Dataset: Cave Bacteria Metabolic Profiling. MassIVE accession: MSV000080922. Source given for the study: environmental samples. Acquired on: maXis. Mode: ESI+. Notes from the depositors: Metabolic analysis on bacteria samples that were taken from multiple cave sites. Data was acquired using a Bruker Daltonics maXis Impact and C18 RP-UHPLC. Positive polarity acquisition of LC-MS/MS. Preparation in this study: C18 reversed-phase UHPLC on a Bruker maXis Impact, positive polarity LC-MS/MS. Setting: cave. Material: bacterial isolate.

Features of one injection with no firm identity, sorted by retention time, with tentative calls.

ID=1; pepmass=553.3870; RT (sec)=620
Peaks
97.982, 52
103.078, 104
123.113, 56
137.132, 42
150.191, 49
151.982, 52
166.097, 70
192.906, 55
195.128, 54
197.089, 42
201.162, 41
232.101, 42
237.143, 60
239.149, 40
243.903, 52
253.119, 45 C15H18NaO2+
255.210, 55
263.195, 189
263.227, 62
264.205, 41
283.180, 61
287.147, 41
313.180, 999
314.185, 390
315.181, 148
315.791, 40
326.197, 42
347.310, 63
367.328, 44
368.204, 45
381.236, 50 C23H34NaO3+
509.341, 61
510.306, 42
551.351, 93
551.434, 42
553.383, 416 C33H54NaO5+ (precursor)
Interpretation: Tentatively vitamin e succinate, Cc1c(C)c2c(c(C)c1OC(=O)CCC(=O)O)CCC(C)(CCCC(C)CCCC(C)CCCC(C)C)O2 or a related isomer (C33H54O5, [M+Na]+). A better scan would help confirm this.
Chance of each structure for C33H54O5 [M+Na]+: vitamin e succinate, Cc1c(C)c2c(c(C)c1OC(=O)CCC(=O)O)CCC(C)(CCCC(C)CCCC(C)CCCC(C)C)O2 (0.57); CC(=O)Oc1c(C)c(C)c2c(c1C)CC(OC(C)=O)C(C)(CCCC(C)CCCC(C)CCCC(C)C)O2 (0.09); CC(=O)OCC(=O)Oc1c(C)c(C)c2c(c1C)CCC(C)(CCCC(C)CCCC(C)CCCC(C)C)O2 (0.04); other (0.30)

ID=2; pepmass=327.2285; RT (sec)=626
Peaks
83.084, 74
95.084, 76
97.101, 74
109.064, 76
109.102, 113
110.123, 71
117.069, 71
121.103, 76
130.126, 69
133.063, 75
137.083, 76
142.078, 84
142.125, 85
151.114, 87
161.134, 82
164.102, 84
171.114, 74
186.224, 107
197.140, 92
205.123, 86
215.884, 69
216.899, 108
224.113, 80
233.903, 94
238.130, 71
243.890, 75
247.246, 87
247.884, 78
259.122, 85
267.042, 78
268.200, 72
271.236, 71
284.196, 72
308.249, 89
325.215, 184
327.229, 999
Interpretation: Tentative composition C20H32NaO2+. This ion alone may not settle the call.

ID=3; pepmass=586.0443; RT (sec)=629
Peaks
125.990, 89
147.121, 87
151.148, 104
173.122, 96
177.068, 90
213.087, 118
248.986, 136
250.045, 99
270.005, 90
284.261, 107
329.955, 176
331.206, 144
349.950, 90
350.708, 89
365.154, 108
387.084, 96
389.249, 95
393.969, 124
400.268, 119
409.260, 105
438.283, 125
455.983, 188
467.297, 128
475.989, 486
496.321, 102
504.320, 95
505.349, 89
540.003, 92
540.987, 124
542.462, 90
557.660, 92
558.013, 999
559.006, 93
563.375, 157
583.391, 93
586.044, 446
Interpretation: Mass differences fit C2H4 to 558.013, C2H7N to 540.987.

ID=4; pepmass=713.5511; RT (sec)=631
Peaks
81.036, 108
95.085, 218 C7H11+
97.029, 52 C5H5O2+
97.102, 65 C7H13+
109.027, 247 C6H5O2+
109.100, 92 C8H13+
111.116, 105 C8H15+
123.115, 131
127.039, 242 C6H7O3+
137.132, 64 C10H17+
145.052, 58
155.071, 53 C8H11O3+
159.064, 103 C7H11O4+
165.160, 52
183.066, 116 C9H11O4+
201.074, 82 C9H13O5+
207.208, 105 C15H27+
225.219, 234 C15H29O+
244.232, 78
271.264, 73 C17H35O2+
297.244, 54 C18H33O3+
299.256, 104 C18H35O3+
325.271, 59 C20H37O3+
327.247, 50
327.288, 832 C20H39O3+
328.290, 218
355.280, 147
356.280, 58
369.261, 999
369.321, 52
370.267, 286
435.302, 66
471.323, 69
551.505, 68 C35H67O4+
711.427, 124
713.558, 196 C41H77O9+ (precursor)
Interpretation: Tentative composition C41H77O9+. This ion alone may not settle the call.

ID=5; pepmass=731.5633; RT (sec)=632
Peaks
81.071, 41 C6H9+
85.029, 99 C4H5O2+
95.087, 137 C7H11+
97.028, 77 C5H5O2+
97.100, 120 C7H13+
98.101, 36
109.029, 164 C6H5O2+
109.100, 123 C8H13+
111.117, 123 C8H15+
121.103, 39
123.117, 103 C9H15+
125.132, 109 C9H17+
127.039, 230 C6H7O3+
137.131, 113 C10H17+
145.049, 508 C6H9O4+
146.053, 46
151.149, 143 C11H19+
207.211, 156 C15H27+
208.214, 49
225.221, 277 C15H29O+
226.225, 52
243.230, 194 C15H31O2+
253.250, 60 C17H33O+
271.261, 50 C17H35O2+
299.257, 52 C18H35O3+
327.286, 149 C20H39O3+
328.291, 36
345.292, 39
355.285, 37
369.262, 999
370.266, 249
387.272, 460
388.273, 132
397.293, 51
551.505, 70 C35H67O4+
552.497, 36
Interpretation: Tentative composition C41H79O10+.

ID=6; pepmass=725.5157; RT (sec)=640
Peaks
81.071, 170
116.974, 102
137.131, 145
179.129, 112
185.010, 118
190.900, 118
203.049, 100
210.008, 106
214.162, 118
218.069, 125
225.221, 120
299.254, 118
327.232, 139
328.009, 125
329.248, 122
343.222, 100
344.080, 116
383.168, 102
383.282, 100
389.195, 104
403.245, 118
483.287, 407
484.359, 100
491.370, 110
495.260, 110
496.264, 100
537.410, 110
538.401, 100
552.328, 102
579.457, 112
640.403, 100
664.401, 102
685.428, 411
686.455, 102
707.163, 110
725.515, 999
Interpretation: Mass differences fit C6H10O4 to 579.457. By mass alone: 81.071 C6H9+.

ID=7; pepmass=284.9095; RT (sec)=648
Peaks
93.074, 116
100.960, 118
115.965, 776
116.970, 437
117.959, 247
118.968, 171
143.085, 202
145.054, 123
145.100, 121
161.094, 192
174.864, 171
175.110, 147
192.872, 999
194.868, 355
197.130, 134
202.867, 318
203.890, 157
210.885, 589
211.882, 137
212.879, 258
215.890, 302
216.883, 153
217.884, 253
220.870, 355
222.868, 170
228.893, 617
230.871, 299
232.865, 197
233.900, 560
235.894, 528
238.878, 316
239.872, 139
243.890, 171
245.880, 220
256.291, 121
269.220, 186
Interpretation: Likely inorganic or metal-containing ion.

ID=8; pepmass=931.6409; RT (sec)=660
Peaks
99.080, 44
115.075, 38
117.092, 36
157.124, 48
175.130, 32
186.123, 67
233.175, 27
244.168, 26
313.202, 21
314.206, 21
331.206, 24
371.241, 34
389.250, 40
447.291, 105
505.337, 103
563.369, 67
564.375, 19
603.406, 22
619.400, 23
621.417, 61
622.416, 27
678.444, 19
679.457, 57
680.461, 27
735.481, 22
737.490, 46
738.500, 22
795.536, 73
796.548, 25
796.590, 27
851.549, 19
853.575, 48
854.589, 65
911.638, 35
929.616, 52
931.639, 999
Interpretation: Mass differences fit HF to 911.638. By mass alone: 157.124 C9H17O2+.

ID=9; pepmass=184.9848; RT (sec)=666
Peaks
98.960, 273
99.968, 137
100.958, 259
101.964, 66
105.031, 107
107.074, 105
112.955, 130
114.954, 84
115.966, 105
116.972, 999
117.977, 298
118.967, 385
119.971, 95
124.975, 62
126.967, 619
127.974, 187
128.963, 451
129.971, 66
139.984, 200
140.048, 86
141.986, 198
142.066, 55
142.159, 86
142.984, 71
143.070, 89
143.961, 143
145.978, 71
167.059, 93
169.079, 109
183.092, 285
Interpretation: Likely inorganic or metal-containing ion.

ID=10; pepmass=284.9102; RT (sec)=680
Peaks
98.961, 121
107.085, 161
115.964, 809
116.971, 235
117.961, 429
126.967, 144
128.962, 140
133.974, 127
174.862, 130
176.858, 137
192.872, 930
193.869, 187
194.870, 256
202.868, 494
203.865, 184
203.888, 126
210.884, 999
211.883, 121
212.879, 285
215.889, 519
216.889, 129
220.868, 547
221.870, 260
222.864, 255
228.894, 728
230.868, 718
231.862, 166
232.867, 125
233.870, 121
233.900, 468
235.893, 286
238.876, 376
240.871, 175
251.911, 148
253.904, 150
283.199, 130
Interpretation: Likely inorganic or metal-containing ion.

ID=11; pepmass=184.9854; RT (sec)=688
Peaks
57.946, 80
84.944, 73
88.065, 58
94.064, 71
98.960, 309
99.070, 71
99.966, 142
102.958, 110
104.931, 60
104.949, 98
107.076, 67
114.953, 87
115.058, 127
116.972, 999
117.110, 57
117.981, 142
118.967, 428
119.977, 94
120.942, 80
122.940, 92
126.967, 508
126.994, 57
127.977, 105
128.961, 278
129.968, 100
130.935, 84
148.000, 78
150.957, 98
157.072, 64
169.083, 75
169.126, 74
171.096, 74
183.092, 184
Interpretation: Likely inorganic or metal-containing ion.

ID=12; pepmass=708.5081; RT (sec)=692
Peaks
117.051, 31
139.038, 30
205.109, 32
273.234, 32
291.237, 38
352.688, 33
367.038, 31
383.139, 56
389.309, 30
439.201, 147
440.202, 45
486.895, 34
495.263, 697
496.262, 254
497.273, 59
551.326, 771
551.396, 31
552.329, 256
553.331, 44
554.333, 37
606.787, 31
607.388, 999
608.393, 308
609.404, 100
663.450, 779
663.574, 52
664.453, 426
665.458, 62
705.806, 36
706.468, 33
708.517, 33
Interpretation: Mass differences fit C2H7N to 663.450. Formula candidates: C40H70NO9+ (91% of fragment height).

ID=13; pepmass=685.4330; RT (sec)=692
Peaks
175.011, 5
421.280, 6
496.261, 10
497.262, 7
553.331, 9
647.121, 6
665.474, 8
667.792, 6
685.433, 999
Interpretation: Composition C42H63NaO4P+; not identified further. This ion alone may not settle the call.

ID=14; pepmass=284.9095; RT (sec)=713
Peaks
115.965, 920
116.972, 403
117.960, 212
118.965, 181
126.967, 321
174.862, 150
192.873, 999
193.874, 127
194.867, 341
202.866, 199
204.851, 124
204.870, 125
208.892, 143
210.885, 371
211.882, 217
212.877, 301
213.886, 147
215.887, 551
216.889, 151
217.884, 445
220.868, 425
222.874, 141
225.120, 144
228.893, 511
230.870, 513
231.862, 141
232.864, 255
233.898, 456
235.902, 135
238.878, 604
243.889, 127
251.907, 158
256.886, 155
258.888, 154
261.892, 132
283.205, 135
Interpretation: Likely inorganic or metal-containing ion. A better scan would help confirm this.

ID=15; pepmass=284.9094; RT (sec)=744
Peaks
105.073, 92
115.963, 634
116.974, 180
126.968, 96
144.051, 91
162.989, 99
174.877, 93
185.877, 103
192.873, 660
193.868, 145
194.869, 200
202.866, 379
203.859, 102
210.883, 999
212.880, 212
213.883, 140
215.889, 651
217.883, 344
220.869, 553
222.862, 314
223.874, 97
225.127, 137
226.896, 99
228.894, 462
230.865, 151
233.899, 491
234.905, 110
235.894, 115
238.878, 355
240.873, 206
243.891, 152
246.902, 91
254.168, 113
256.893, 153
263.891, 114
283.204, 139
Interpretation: Likely inorganic or metal-containing ion.

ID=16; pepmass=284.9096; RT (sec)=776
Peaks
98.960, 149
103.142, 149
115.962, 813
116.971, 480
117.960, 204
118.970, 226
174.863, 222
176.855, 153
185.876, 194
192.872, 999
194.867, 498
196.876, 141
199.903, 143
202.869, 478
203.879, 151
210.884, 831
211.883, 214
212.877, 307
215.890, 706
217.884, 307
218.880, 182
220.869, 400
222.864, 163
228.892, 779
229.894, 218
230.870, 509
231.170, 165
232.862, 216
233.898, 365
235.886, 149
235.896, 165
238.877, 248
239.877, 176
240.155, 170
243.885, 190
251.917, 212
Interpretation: Likely inorganic or metal-containing ion.
